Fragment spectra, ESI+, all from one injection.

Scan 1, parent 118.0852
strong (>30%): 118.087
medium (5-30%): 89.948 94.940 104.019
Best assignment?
Ion formula C5H12NO2+; adduct and structure open. This scan alone may not settle the call. Retention 533 s.

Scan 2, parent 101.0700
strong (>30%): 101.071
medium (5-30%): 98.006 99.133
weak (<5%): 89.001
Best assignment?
Best ion formula, uncertain: C4H9N2O+. This scan alone may not settle the call. Retention 615 s.

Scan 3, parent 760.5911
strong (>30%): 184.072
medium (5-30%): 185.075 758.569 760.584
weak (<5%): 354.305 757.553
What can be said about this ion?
Likely formula C42H82NO8P ([M+H]+, ion C42H83NO8P+). Likely class: Glycerophospholipids. Confidence 0.92. Retention 607 s.
Annotated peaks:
760.584: C42H83NO8P+ (precursor)
184.072: C5H15NO4P+

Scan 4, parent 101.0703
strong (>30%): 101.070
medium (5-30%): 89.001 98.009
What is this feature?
Best ion formula, uncertain: C4H9N2O+. This scan alone may not settle the call. Retention 562 s.

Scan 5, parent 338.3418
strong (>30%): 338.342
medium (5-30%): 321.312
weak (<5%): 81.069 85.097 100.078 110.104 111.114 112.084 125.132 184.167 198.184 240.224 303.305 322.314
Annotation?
Ion formula C22H44NO+; adduct and structure open. Retention 561 s.

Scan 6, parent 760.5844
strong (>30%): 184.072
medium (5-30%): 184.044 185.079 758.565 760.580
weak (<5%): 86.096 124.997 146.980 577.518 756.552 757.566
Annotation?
Likely formula C42H82NO8P ([M+H]+, ion C42H83NO8P+). Likely class: Glycerophospholipids. Confidence 0.93. Retention 584 s.
Annotated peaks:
760.580: C42H83NO8P+ (precursor)
184.072: C5H15NO4P+

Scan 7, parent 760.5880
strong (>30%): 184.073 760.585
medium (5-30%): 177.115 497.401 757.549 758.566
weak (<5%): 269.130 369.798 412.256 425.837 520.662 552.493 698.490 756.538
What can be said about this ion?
Probably PC 34:1, C42H82NO8P, as [M+H]+. Confidence 0.75. Retention 544 s.
Annotated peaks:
760.585: C42H83NO8P+ (precursor)
184.073: C5H15NO4P+

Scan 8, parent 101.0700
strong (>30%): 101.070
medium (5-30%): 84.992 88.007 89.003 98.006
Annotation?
Best ion formula, uncertain: C4H9N2O+. This scan alone may not settle the call. Retention 566 s.

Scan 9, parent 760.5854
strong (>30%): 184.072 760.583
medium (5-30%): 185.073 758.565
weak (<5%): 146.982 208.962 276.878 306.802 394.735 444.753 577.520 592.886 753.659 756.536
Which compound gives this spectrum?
Likely formula C42H82NO8P ([M+H]+, ion C42H83NO8P+). Confidence 0.91. Retention 558 s.
Annotated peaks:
760.583: C42H83NO8P+ (precursor)
184.072: C5H15NO4P+

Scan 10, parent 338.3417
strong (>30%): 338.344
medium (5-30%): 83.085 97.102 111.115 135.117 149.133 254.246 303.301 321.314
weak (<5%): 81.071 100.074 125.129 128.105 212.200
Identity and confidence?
Probably FA 22:1 amide, C22H43NO, as [M+H]+. Retention 563 s.

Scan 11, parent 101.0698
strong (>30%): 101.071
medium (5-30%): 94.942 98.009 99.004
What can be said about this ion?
Best ion formula, uncertain: C4H9N2O+. Retention 550 s.

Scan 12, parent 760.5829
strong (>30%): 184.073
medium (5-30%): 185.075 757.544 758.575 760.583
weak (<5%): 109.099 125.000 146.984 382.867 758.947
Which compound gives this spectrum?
Likely formula C42H82NO8P ([M+H]+, ion C42H83NO8P+). Likely class: Glycerophospholipids. This scan alone may not settle the call. Confidence 0.89. Retention 588 s.
Annotated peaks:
760.583: C42H83NO8P+ (precursor)
184.073: C5H15NO4P+

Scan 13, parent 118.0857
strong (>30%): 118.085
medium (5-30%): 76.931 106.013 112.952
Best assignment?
Best ion formula, uncertain: C5H12NO2+. Retention 600 s.

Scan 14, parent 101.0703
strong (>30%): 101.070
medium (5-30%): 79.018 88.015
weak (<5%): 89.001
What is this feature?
Best ion formula, uncertain: C4H9N2O+. This scan alone may not settle the call. Retention 540 s.

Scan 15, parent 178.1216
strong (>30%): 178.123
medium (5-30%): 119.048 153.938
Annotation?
Best ion formula, uncertain: C11H16NO+. This scan alone may not settle the call. Retention 566 s.

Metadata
Sample origin: Mus musculus
Instrument: Bruker impact HD (Q-TOF)
Study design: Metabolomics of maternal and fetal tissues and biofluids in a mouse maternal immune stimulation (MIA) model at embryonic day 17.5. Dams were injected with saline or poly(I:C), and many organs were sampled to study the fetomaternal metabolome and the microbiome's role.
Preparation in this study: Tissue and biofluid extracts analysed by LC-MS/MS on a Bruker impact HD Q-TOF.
Time: embryonic day 17.5
Study: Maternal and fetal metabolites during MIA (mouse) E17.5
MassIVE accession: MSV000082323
